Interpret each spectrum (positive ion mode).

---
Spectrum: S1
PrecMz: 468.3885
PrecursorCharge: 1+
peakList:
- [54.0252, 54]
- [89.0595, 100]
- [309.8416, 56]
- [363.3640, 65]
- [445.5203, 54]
Best ion formula, uncertain: C24H54NO7+. This scan alone may not settle the call. Some main peaks are unassigned, so the spectrum may be mixed. Retention time: 1.7 min. Collision energy 50.

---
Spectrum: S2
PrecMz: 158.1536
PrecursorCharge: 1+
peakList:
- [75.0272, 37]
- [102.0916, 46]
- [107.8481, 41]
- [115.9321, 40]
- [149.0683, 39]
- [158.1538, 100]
Best ion formula, uncertain: C9H20NO+. Some main peaks are unassigned, so the spectrum may be mixed. Retention time: 1.8 min. Collision energy 50.

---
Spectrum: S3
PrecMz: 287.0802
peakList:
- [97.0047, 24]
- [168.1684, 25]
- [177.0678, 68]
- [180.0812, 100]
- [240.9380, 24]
Best ion formula, uncertain: C9H21O6P2+. This scan alone may not settle the call. Retention time: 1.8 min. Collision energy 50.

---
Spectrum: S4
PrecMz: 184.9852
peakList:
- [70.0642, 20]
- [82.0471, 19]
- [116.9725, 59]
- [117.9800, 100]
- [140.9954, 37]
Likely inorganic or metal-containing ion. This scan alone may not settle the call. Confidence 0.78. Retention time: 1.8 min. Collision energy 50.

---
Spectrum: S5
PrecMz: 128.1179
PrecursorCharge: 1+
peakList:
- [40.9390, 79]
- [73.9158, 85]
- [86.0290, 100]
Ion formula C6H14N3+; adduct and structure open. This ion alone may not settle the call. The spectrum may be mixed. Retention time: 1.8 min. Collision energy 50.

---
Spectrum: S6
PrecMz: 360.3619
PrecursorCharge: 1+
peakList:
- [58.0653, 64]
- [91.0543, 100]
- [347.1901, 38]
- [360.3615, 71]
[M]+ of C25H46N; a weak lead is Cetalkonium, CCCCCCCCCCCCCCCC[N+](C)(C)Cc1ccccc1 or something close to it. Class: Benzene and substituted derivatives. Confidence 0.67. Retention time: 1.8 min. Collision energy 50.
Annotated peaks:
58.0653 C3H8N+
91.0543 C7H7+
360.3615 precursor
Chance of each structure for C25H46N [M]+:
Cetalkonium, CCCCCCCCCCCCCCCC[N+](C)(C)Cc1ccccc1: 32%
none of these: 68%

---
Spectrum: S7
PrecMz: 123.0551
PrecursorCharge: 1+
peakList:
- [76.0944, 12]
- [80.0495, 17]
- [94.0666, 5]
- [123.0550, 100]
Ion C6H7N2O+, likely [M+H]+ of C6H6N2O; structure open. Retention time: 1.7 min. Collision energy 50.

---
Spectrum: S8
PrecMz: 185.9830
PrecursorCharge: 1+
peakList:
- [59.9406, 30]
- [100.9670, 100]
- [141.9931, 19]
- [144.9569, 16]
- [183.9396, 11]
Likely inorganic or metal-containing ion. Confidence 0.80. Retention time: 1.8 min. Collision energy 50.

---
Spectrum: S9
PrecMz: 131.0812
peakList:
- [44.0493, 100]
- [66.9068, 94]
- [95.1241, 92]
Best ion formula, uncertain: C5H11N2O2+. Retention time: 1.8 min. Collision energy 50.

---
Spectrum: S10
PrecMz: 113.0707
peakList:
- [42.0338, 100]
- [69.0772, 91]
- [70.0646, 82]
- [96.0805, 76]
Ion C5H9N2O+, likely [M+H]+ of C5H8N2O; structure open. Confidence 0.74. The spectrum may be mixed. Retention time: 1.8 min. Collision energy 50.
Annotated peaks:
42.0338 C2H4N+
70.0646 C4H8N+

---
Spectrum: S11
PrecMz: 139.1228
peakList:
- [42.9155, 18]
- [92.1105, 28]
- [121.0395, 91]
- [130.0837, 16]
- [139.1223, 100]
Ion formula C8H15N2+; adduct and structure open. This scan alone may not settle the call. Some main peaks are unassigned, so the spectrum may be mixed. The spectrum may be mixed. Retention time: 1.8 min. Collision energy 50.

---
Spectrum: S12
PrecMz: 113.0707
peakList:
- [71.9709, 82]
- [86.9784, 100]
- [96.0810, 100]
Ion formula C5H9N2O+; adduct and structure open. This scan alone may not settle the call. The spectrum may be mixed. Retention time: 1.7 min. Collision energy 50.

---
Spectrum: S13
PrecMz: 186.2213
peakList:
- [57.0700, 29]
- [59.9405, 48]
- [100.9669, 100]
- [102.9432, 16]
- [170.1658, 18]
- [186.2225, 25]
Ion formula C12H28N+; adduct and structure open. This scan alone may not settle the call. Some main peaks are unassigned, so the spectrum may be mixed. The spectrum may be mixed. Retention time: 1.7 min. Collision energy 50.

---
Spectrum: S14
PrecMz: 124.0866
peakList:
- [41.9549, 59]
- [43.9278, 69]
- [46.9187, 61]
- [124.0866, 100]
Ion formula C6H10N3+; adduct and structure open. This scan alone may not settle the call. Retention time: 1.8 min. Collision energy 50.

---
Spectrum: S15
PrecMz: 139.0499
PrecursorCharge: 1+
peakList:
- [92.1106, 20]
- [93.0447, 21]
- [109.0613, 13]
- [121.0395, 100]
Ion C6H7N2O2+, likely [M+H]+ of C6H6N2O2; structure open. Confidence 0.82. Retention time: 1.7 min. Collision energy 50.
Annotated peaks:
93.0447 C5H5N2+
121.0395 C6H5N2O+
Chance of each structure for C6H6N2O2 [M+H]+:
Urocanic acid, O=C(O)C=Cc1cnc[nH]1: 26%
Nicoxamat, O=C(NO)c1cccnc1: 4%
2-aminonicotinic acid, Nc1ncccc1C(=O)O: 3%
none of these: 67%

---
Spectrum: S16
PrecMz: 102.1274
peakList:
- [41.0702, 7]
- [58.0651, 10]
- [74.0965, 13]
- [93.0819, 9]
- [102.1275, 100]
Ion C6H16N+, likely [M+H]+ of C6H15N; structure open. Class: Organonitrogen compounds. Confidence 0.75. Retention time: 1.8 min. Collision energy 50.
Annotated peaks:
58.0651 C3H8N+
74.0965 C4H12N+
102.1275 precursor
Chance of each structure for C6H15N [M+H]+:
Triethylamine, CCN(CC)CC: 30%
hexylamine, CCCCCCN: 13%
none of these: 57%

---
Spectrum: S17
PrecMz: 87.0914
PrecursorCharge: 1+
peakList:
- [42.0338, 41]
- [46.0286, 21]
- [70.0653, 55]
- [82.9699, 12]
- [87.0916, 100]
Ion C4H11N2+, likely [M+H]+ of C4H10N2; structure open. Confidence 0.72. Retention time: 1.8 min. Collision energy 50.
Annotated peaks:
42.0338 C2H4N+
70.0653 C4H8N+
87.0916 precursor

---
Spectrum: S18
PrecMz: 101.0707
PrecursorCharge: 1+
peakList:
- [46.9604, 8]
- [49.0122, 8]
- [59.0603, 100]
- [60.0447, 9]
Ion C4H9N2O+, likely [M+H]+ of C4H8N2O; structure open. This scan alone may not settle the call. Confidence 0.92. Retention time: 1.8 min. Collision energy 50.
Annotated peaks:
59.0603 C2H7N2+
60.0447 C2H6NO+

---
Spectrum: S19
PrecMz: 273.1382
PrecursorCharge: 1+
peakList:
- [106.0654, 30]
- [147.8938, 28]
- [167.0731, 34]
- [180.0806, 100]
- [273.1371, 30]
Ion C19H17N2+, likely [M+H]+ of C19H16N2; structure open. Confidence 0.86. Retention time: 1.8 min. Collision energy 50.
Annotated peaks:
106.0654 C7H8N+
167.0731 C12H9N+•
180.0806 C13H10N+
273.1371 precursor
Chance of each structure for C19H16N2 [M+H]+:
9-(2-pyridin-2-ylethyl)carbazole, c1ccc(CCn2c3ccccc3c3ccccc32)nc1: 30%
9-(2-pyridin-4-ylethyl)carbazole, c1ccc2c(c1)c1ccccc1n2CCc1ccncc1: 18%
3-(carbazol-9-ylmethyl)aniline, Nc1cccc(Cn2c3ccccc3c3ccccc32)c1: 5%
none of these: 47%

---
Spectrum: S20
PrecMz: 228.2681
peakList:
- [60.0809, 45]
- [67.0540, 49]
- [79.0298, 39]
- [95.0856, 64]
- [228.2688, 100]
Ion formula C15H34N+; adduct and structure open. The spectrum may be mixed. Retention time: 1.8 min. Collision energy 50.

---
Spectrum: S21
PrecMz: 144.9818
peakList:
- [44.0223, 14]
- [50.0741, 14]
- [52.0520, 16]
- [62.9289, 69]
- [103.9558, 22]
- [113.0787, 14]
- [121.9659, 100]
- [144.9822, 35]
Likely inorganic or metal-containing ion. This scan alone may not settle the call. Confidence 0.78. Retention time: 1.8 min. Collision energy 50.

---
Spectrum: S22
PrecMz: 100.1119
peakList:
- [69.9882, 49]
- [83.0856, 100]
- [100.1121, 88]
Ion formula C6H14N+; adduct and structure open. This scan alone may not settle the call. Confidence 0.98. The spectrum may be mixed. Retention time: 1.8 min. Collision energy 50.
Annotated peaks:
83.0856 C6H11+
100.1121 precursor

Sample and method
Mass spectrometer: Thermo Orbitrap Exploris 240
Run type: blank
Title: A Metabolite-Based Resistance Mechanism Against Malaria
